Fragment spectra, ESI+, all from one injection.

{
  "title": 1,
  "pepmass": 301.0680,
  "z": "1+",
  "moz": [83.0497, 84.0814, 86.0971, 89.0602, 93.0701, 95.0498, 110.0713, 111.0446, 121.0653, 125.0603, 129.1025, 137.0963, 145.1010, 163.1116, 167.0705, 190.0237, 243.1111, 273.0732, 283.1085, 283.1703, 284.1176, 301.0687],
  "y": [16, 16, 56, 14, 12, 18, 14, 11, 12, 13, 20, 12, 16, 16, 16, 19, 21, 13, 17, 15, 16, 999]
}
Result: Neutral losses: CO to 273.0732. Low-mass fragments fit 145.1010 C11H13+, 129.1025 C6H13N2O+, 125.0603 C7H9O2+, 121.0653 C8H9O+, 111.0446 C6H7O2+, 110.0713 C5H8N3+, 95.0498 C6H7O+, 93.0701 C7H9+, 89.0602 C4H9O2+, 86.0971 C5H12N+, 84.0814 C5H10N+, 83.0497 C5H7O+. Often a marker: 110.0713 (histidine immonium), 89.0602 (polyethylene glycol unit), 86.0971 (leucine or isoleucine immonium); isomers are possible. Retention 194 s.

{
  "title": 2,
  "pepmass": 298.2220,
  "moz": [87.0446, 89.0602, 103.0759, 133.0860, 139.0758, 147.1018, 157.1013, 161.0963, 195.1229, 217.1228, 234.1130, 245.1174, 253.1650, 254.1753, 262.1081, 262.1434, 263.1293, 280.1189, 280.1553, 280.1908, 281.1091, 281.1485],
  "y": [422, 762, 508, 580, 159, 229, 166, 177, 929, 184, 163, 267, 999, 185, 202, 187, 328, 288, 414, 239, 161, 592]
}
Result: Ion C13H32NO6+, likely [M+NH4]+ of C13H28O6; structure open. Confidence 0.76. Retention 194 s.
Assigned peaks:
  87.0446 C4H7O2+
  89.0602 C4H9O2+
  103.0759 C5H11O2+
  133.0860 C6H13O3+
  139.0758 C8H11O2+
  147.1018 C7H15O3+
  157.1013 C12H13+
  161.0963 C11H13O+
  195.1229 C8H19O5+
  253.1650 C11H25O6+

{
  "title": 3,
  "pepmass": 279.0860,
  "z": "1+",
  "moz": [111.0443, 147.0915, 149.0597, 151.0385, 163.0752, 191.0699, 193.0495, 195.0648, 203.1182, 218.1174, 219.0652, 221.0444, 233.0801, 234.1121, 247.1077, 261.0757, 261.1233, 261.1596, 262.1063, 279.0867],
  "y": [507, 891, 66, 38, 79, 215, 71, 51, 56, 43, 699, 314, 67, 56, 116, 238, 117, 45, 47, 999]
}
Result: Best ion formula, uncertain: C14H15O6+. Confidence 0.75. Retention 195 s.
Assigned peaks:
  111.0443 C6H7O2+
  149.0597 C9H9O2+
  151.0385 C8H7O3+
  163.0752 C10H11O2+
  191.0699 C11H11O3+
  193.0495 C10H9O4+
  195.0648 C10H11O4+
  219.0652 C12H11O4+
  221.0444 C11H9O5+
  261.0757 C14H13O5+
  279.0867 precursor

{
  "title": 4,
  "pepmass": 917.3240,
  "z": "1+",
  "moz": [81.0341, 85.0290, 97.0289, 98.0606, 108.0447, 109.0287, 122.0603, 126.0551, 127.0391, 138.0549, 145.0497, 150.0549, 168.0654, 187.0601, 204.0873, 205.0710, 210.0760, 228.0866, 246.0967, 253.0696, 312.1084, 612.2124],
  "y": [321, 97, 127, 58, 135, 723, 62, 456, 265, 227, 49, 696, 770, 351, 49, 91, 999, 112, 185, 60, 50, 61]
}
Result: Ion C36H57N2O25+, likely [M+H]+ of C36H56N2O25; structure open. Confidence 0.71. Retention 196 s.
Assigned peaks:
  81.0341 C5H5O+
  85.0290 C4H5O2+
  97.0289 C5H5O2+
  98.0606 C5H8NO+
  108.0447 C6H6NO+
  109.0287 C6H5O2+
  122.0603 C7H8NO+
  126.0551 C6H8NO2+
  127.0391 C6H7O3+
  138.0549 C7H8NO2+
  145.0497 C6H9O4+
  150.0549 C8H8NO2+
  168.0654 C8H10NO3+
  187.0601 C8H11O5+
  204.0873 C8H14NO5+
  205.0710 C8H13O6+
  210.0760 C10H12NO4+
  228.0866 C10H14NO5+
  312.1084 C14H18NO7+

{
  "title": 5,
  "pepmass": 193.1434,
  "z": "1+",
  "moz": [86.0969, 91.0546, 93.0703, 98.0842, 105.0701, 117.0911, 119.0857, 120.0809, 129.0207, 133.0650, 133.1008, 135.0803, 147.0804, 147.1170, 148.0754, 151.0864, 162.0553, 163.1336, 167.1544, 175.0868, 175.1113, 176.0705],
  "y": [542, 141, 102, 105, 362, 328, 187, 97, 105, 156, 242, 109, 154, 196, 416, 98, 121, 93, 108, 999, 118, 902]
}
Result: Low-mass fragments fit 163.1336 C8H19O3+, 120.0809 C8H10N+, 117.0911 C6H13O2+, 86.0969 C5H12N+. Often a marker: 86.0969 (leucine or isoleucine immonium); isomers are possible. Retention 201 s.

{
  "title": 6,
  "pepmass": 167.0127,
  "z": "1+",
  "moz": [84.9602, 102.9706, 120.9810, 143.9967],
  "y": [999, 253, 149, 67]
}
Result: Reads as inorganic or metal-containing ion. Confidence 0.80. Retention 202 s.

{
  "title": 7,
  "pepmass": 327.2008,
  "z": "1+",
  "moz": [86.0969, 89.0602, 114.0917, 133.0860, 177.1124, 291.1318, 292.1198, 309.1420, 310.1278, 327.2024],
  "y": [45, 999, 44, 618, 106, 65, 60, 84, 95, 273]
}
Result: Tentatively heptaethylene glycol, OCCOCCOCCOCCOCCOCCOCCO or a related isomer (C14H30O8, [M+H]+). Confidence 0.66. Retention 205 s.
Possible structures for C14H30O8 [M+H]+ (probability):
  heptaethylene glycol, OCCOCCOCCOCCOCCOCCOCCO 13%
  other 87%
Assigned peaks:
  89.0602 C4H9O2+
  133.0860 C6H13O3+
  177.1124 C8H17O4+
  327.2024 precursor

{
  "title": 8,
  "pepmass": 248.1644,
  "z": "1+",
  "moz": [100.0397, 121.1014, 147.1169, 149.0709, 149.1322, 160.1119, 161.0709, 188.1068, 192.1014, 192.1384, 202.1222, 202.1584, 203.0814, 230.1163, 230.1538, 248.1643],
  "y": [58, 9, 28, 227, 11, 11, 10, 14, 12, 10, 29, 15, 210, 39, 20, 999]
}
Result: Best ion formula, uncertain: C15H22NO2+. Retention 209 s.

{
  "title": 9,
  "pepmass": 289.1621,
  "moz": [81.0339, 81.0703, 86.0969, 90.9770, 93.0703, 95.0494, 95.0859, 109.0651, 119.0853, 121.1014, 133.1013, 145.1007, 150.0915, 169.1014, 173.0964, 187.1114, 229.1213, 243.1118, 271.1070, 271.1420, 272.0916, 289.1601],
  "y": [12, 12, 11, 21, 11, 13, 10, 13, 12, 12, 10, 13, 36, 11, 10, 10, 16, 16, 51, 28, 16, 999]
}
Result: Low-mass fragments fit 169.1014 C13H13+, 150.0915 C9H12NO+, 133.1013 C10H13+, 121.1014 C9H13+, 119.0853 C9H11+, 109.0651 C7H9O+, 95.0859 C7H11+, 95.0494 C6H7O+, 93.0703 C7H9+, 86.0969 C5H12N+, 81.0703 C6H9+, 81.0339 C5H5O+. Often a marker: 86.0969 (leucine or isoleucine immonium); isomers are possible. Retention 212 s.

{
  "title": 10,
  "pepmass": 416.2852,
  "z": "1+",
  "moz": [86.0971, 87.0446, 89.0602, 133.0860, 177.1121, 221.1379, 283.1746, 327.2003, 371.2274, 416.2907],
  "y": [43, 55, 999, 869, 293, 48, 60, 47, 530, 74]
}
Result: Ion C18H42NO9+, likely [M+NH4]+ of C18H38O9; structure open. Likely class: Organooxygen compounds. Confidence 0.83. Retention 213 s.
Possible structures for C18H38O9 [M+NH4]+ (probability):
  3,6,9,12,15,18,21,24-octaoxahexacosan-1-ol, CCOCCOCCOCCOCCOCCOCCOCCOCCO 41%
  other 59%
Assigned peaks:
  87.0446 C4H7O2+
  89.0602 C4H9O2+
  133.0860 C6H13O3+
  177.1121 C8H17O4+
  221.1379 C10H21O5+
  371.2274 C16H35O9+
  416.2907 precursor

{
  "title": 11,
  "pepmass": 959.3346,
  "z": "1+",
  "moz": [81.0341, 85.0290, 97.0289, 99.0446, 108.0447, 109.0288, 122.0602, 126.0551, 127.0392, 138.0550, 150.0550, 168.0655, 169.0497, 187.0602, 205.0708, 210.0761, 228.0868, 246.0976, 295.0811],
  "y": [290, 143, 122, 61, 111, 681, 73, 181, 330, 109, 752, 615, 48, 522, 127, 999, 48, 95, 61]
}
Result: Low-mass fragments fit 168.0655 C8H10NO3+, 138.0550 C7H8NO2+, 127.0392 C6H7O3+, 126.0551 C6H8NO2+, 122.0602 C7H8NO+, 109.0288 C6H5O2+, 108.0447 C6H6NO+, 99.0446 C5H7O2+, 97.0289 C5H5O2+, 85.0290 C4H5O2+, 81.0341 C5H5O+. Retention 213 s.

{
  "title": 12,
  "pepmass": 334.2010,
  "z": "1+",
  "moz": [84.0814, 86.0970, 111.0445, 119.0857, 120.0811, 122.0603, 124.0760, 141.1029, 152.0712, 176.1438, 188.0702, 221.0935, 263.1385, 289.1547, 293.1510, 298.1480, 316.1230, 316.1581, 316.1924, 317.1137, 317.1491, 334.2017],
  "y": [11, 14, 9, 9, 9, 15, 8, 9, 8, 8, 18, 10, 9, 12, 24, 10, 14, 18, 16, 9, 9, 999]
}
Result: Ion C19H28NO4+, likely [M+H]+ of C19H27NO4; structure open. Confidence 0.79. Retention 215 s.
Assigned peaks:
  84.0814 C5H10N+
  86.0970 C5H12N+
  111.0445 C6H7O2+
  119.0857 C9H11+
  120.0811 C8H10N+
  122.0603 C7H8NO+
  124.0760 C7H10NO+
  152.0712 C8H10NO2+
  176.1438 C12H18N+
  188.0702 C11H10NO2+
  316.1924 C19H26NO3+
  334.2017 precursor

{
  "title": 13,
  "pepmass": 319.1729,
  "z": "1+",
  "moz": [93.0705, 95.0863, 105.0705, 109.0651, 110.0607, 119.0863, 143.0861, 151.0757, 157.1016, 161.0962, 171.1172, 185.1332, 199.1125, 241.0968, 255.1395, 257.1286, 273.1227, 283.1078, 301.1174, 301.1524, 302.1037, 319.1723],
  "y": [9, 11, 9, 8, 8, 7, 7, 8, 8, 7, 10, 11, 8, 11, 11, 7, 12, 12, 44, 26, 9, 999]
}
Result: Ion formula C13H28NaO7+; adduct and structure open. This ion alone may not settle the call. Retention 217 s.

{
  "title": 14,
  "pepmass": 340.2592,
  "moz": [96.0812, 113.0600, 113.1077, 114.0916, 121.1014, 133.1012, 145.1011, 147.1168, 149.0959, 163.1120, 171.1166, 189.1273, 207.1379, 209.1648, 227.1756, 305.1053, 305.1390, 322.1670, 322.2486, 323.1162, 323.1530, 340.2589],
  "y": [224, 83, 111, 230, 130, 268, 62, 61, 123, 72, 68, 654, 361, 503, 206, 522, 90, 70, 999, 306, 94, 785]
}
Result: Ion C18H34N3O3+, likely [M+H]+ of C18H33N3O3; structure open. Confidence 0.71. Retention 222 s.
Possible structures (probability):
  O=C1CCCCCNC(=O)CCCCCNC(=O)CCCCCN1 as [M+H]+ 26%
  6-[6-(6-aminohexanoylamino)hexanoylamino]hexanoic acid, NCCCCCC(=O)NCCCCCC(=O)NCCCCCC(=O)O as [M+H-H2O]+ 5%
  other 69%
Assigned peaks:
  96.0812 C6H10N+
  113.0600 C6H9O2+
  113.1077 C6H13N2+
  114.0916 C6H12NO+
  121.1014 C9H13+
  133.1012 C10H13+
  145.1011 C11H13+
  147.1168 C11H15+
  149.0959 C10H13O+
  163.1120 C11H15O+
  171.1166 C13H15+
  207.1379 C13H19O2+
  209.1648 C12H21N2O+
  227.1756 C12H23N2O2+
  322.2486 C18H32N3O2+
  340.2589 precursor

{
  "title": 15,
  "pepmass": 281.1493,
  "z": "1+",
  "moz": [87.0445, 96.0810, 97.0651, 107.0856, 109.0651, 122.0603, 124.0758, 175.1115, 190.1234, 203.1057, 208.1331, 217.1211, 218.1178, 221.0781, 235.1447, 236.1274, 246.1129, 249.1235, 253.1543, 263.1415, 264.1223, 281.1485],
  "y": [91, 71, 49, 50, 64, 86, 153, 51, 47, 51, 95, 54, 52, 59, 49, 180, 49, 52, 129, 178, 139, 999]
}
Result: Neutral losses: CO to 253.1543, CH4O to 249.1235, H2O + NH3 to 246.1129, CH2O2 to 235.1447. Low-mass fragments fit 124.0758 C7H10NO+, 122.0603 C7H8NO+, 109.0651 C7H9O+, 107.0856 C8H11+, 97.0651 C6H9O+, 96.0810 C6H10N+, 87.0445 C4H7O2+. Retention 223 s.

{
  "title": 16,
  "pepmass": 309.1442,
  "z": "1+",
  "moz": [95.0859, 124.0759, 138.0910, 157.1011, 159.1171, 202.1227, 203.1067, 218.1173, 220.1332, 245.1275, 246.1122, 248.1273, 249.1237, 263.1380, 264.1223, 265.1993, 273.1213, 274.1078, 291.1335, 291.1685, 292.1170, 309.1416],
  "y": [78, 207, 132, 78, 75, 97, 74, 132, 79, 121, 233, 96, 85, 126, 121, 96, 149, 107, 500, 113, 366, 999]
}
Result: Neutral losses: H2O to 291.1335, H2O + NH3 to 274.1078, C2H4O2 to 249.1237. Low-mass fragments fit 157.1011 C12H13+, 124.0759 C7H10NO+, 95.0859 C7H11+. Retention 223 s.

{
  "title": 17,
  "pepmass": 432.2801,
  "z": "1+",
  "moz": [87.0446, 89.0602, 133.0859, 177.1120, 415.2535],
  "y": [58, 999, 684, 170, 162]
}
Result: Likely Nonaethylene glycol, OCCOCCOCCOCCOCCOCCOCCOCCOCCO (C18H38O10, [M+NH4]+). Likely class: Organooxygen compounds. Confidence 0.88. Retention 234 s.
Possible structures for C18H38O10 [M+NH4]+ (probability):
  Nonaethylene glycol, OCCOCCOCCOCCOCCOCCOCCOCCOCCO 88%
  other 12%
Assigned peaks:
  87.0446 C4H7O2+
  89.0602 C4H9O2+ (*CCOCCO)
  133.0859 C6H13O3+ (*CCOCCOCCO)
  177.1120 C8H17O4+ (*CCOCCOCCOCCO)
  415.2535 C18H39O10+

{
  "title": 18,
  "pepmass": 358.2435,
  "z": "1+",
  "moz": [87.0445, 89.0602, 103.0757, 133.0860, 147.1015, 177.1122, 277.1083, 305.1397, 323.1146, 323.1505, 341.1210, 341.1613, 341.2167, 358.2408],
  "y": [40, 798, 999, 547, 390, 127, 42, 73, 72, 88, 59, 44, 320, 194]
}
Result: Tentatively COCCOCCOCCOCCOCCOCCOCCO or a related isomer (C15H32O8, [M+NH4]+). Likely class: Organooxygen compounds. Confidence 0.51. Retention 234 s.
Possible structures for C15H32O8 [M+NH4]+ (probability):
  COCCOCCOCCOCCOCCOCCOCCO 40%
  other 60%
Assigned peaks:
  87.0445 C4H7O2+
  89.0602 C4H9O2+
  103.0757 C5H11O2+
  133.0860 C6H13O3+
  147.1015 C7H15O3+
  177.1122 C8H17O4+
  341.2167 C15H33O8+
  358.2408 precursor

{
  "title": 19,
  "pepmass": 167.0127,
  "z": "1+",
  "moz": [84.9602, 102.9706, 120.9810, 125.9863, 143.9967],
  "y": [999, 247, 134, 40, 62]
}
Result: Reads as inorganic or metal-containing ion. Confidence 0.80. Retention 235 s.

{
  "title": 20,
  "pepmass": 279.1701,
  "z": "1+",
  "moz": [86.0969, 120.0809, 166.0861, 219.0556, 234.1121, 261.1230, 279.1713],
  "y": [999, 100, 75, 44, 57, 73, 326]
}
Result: Tentatively H-Leu-Phe-OH, CC(C)CC(N)C(=O)NC(Cc1ccccc1)C(=O)O or a related isomer (C15H22N2O3, [M+H]+). Likely class: Carboxylic acids and derivatives. Confidence 0.57. Retention 236 s.
Possible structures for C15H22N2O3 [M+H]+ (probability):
  H-Leu-Phe-OH, CC(C)CC(N)C(=O)NC(Cc1ccccc1)C(=O)O 26%
  H-Ile-Phe, CCC(C)C(N)C(=O)NC(Cc1ccccc1)C(=O)O 7%
  other 67%
Assigned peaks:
  86.0969 C5H12N+
  120.0809 C8H10N+
  166.0861 C9H12NO2+
  234.1121 C13H16NO3+
  279.1713 precursor

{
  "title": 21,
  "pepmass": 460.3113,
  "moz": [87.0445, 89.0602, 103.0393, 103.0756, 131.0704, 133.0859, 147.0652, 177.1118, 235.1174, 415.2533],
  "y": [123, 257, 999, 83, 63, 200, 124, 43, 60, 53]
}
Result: Ion C20H46NO10+, likely [M+NH4]+ of C20H42O10; structure open. Likely class: Organooxygen compounds. Confidence 0.75. Retention 238 s.
Possible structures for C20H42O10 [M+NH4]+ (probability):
  PEG-10EO, CCOCCOCCOCCOCCOCCOCCOCCOCCOCCO 12%
  other 88%
Assigned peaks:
  87.0445 C4H7O2+
  89.0602 C4H9O2+
  103.0393 C4H7O3+
  103.0756 C5H11O2+
  131.0704 C6H11O3+
  133.0859 C6H13O3+
  147.0652 C6H11O4+
  177.1118 C8H17O4+
  235.1174 C10H19O6+

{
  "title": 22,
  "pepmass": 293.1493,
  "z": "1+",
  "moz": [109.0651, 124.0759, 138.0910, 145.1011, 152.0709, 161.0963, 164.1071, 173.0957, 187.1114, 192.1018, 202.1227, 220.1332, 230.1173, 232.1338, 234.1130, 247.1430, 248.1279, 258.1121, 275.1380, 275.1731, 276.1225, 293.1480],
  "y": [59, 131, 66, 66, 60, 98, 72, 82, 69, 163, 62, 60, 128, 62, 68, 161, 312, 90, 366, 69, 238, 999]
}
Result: Neutral losses: H2O + NH3 to 258.1121, CH3NO to 248.1279, C5H7NO3 to 164.1071. Low-mass fragments fit 164.1071 C10H14NO+, 152.0709 C8H10NO2+, 145.1011 C11H13+, 124.0759 C7H10NO+, 109.0651 C7H9O+. Retention 245 s.

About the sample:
Source given for the study: environmental samples
Mass spectrometer: Q Exactive
Preparation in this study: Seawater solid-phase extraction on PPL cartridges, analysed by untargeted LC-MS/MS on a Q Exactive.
Material: coastal sea water DOM
Extract: PPL solid-phase extraction
Project: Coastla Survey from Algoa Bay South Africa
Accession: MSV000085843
